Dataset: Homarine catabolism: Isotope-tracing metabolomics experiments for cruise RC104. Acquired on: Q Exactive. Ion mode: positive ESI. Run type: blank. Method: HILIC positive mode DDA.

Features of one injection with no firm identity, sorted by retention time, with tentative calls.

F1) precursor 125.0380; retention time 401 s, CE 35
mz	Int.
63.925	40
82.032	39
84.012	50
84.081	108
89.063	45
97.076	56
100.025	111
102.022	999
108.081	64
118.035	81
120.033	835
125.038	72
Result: Unassigned.

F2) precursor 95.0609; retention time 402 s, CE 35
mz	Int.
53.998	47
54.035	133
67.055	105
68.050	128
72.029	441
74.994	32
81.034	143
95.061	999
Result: Not annotated. The spectrum may be mixed.

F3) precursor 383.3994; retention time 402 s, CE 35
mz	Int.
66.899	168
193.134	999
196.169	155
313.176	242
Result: Ion formula probably C24H51N2O+.

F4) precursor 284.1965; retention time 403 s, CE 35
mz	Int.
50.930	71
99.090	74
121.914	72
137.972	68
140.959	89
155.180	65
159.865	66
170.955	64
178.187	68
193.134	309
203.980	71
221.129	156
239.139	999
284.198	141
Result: Ion formula probably C14H26N3O3+. A better scan would help confirm this. Estimated probability 0.69.
Fragment ions: 155.180 C11H23+ | 193.134 C11H17N2O+ (C3H9NO2 lost) | 221.129 C12H17N2O2+ (C2H9NO lost) | 239.139 C12H19N2O3+ (C2H7N lost) | 284.198 precursor

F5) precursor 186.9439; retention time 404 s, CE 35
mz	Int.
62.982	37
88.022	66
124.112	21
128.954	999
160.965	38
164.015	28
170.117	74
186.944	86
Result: Reads as inorganic or metal-containing ion. Estimated probability 0.80.

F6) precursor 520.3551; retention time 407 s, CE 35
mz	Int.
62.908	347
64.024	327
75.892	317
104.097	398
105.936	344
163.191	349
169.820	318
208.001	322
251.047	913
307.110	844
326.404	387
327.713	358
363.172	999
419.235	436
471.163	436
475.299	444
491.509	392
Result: Ion formula probably C30H51NO4P+. A better scan would help confirm this. Much of the strong signal is not assigned to this ion.

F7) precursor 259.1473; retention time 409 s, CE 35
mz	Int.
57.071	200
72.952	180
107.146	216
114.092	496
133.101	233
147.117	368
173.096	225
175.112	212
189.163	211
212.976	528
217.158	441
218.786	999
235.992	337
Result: Unknown.

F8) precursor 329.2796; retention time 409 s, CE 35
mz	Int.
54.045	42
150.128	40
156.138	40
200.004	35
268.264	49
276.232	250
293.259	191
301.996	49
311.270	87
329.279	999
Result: Ion formula C18H37N2O3+; adduct and structure open. Estimated probability 0.99.
Fragment ions: 150.128 C10H16N+ | 156.138 C9H18NO+ | 268.264 C17H34NO+ (CH3NO2 lost) | 293.259 C18H33N2O+ (2 H2O lost) | 311.270 C18H35N2O2+ (H2O lost) | 329.279 precursor

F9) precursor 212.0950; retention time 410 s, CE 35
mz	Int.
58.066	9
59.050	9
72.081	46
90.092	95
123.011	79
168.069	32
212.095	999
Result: Ion formula C7H18NO4S+; adduct and structure open. Class: Organic sulfonic acids and derivatives. Estimated probability 1.00.
Possible structures for C7H17NO4S [M+H]+ (probability): C[N+](C)(CCO)CCCS(=O)(=O)[O-] (30%) | none of these (70%)
Fragment ions: 58.066 C3H8N+ | 59.050 C3H7O+ | 72.081 C4H10N+ | 90.092 C4H12NO+ | 123.011 C3H7O3S+ (C4H11NO lost) | 168.069 C5H14NO3S+ (C2H4O lost) | 212.095 precursor

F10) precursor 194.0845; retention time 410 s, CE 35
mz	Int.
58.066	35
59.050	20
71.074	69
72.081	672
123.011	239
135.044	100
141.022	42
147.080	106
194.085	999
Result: Ion formula probably C7H16NO3S+. Estimated probability 0.77.
Fragment ions: 58.066 C3H8N+ | 72.081 C4H10N+ | 123.011 C3H7O3S+ (C4H9N lost) | 194.085 precursor

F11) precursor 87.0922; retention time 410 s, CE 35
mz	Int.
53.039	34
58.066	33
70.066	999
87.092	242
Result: C4H11N2+; most likely C4H10N2 as [M+H]+. No structure assigned. Estimated probability 0.87.
Fragment ions: 70.066 C4H8N+ (NH3 lost) | 87.092 precursor

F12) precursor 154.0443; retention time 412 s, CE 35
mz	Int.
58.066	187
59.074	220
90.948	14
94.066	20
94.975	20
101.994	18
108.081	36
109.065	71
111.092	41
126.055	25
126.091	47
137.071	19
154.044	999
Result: No confident match or formula.

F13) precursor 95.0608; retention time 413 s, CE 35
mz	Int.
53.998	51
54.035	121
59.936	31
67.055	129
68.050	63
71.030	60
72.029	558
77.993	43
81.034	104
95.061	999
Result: No confident match or formula. The spectrum may be mixed.

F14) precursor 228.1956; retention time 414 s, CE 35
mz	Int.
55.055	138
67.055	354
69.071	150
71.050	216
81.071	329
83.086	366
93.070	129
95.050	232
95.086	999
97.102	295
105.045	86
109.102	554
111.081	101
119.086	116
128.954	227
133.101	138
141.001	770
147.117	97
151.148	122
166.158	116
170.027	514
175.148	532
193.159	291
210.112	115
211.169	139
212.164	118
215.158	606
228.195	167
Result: C13H26NO2+; most likely C13H25NO2 as [M+H]+. No structure assigned. Estimated probability 0.73.
Possible structures for C13H25NO2 [M+H]+ (probability): 13-aminotridec-8-enoic acid, NCCCCC=CCCCCCCC(=O)O (33%) | none of these (67%)
Fragment ions: 55.055 C4H7+ | 67.055 C5H7+ | 69.071 C5H9+ | 71.050 C4H7O+ | 81.071 C6H9+ | 83.086 C6H11+ | 93.070 C7H9+ | 95.050 C6H7O+ | 95.086 C7H11+ | 97.102 C7H13+ | 109.102 C8H13+ | 111.081 C7H11O+ | 119.086 C9H11+ | 133.101 C10H13+ (C3H13NO2 lost) | 147.117 C11H15+ (C2H11NO2 lost) | 151.148 C11H19+ (C2H7NO2 lost) | 175.148 C13H19+ (2 H2O + NH3 lost) | 193.159 C13H21O+ (H2O + NH3 lost) | 211.169 C13H23O2+ (NH3 lost) | 212.164 C12H22NO2+ (CH4 lost) | 228.195 precursor

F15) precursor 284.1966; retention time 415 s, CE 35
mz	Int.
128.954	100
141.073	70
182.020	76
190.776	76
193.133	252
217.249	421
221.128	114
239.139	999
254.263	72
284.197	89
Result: Ion formula C14H26N3O3+; adduct and structure open. A better scan would help confirm this. Estimated probability 0.93.
Fragment ions: 193.133 C11H17N2O+ (C3H9NO2 lost) | 221.128 C12H17N2O2+ (C2H9NO lost) | 239.139 C12H19N2O3+ (C2H7N lost) | 284.197 precursor

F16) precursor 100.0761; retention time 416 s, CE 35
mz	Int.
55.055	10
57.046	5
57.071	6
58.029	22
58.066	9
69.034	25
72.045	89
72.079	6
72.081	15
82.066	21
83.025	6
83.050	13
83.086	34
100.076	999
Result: C5H10NO+; most likely C5H9NO as [M+H]+. No structure assigned. Estimated probability 0.88.
Possible structures for C5H9NO [M+H]+ (probability): Butyl isocyanate, CCCCN=C=O (17%) | 4-ethylazetidin-2-one, CCC1CC(=O)N1 (7%) | none of these (76%)
Fragment ions: 55.055 C4H7+ (CH3NO lost) | 57.071 C4H9+ (HNCO lost) | 58.029 C2H4NO+ (C3H6 lost) | 58.066 C3H8N+ (C2H2O lost) | 69.034 C4H5O+ (CH5N lost) | 72.045 C3H6NO+ (C2H4 lost) | 72.081 C4H10N+ (CO lost) | 82.066 C5H8N+ (H2O lost) | 83.050 C5H7O+ (NH3 lost) | 100.076 precursor

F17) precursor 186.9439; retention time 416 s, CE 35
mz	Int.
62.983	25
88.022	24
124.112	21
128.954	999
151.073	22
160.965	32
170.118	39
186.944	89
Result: Reads as inorganic or metal-containing ion. Estimated probability 0.80.

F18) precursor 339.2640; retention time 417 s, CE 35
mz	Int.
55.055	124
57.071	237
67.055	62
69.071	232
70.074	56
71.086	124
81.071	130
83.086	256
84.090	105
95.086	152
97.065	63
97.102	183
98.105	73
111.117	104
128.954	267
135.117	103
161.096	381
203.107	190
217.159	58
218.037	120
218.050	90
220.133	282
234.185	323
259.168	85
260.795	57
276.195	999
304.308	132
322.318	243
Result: Unassigned.

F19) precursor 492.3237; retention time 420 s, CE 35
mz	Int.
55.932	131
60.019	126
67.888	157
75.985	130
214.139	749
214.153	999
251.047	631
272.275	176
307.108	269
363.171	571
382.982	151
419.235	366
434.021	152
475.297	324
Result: Ion formula C28H47NO4P+; adduct and structure open. A better scan would help confirm this. Much of the strong signal is not assigned to this ion.
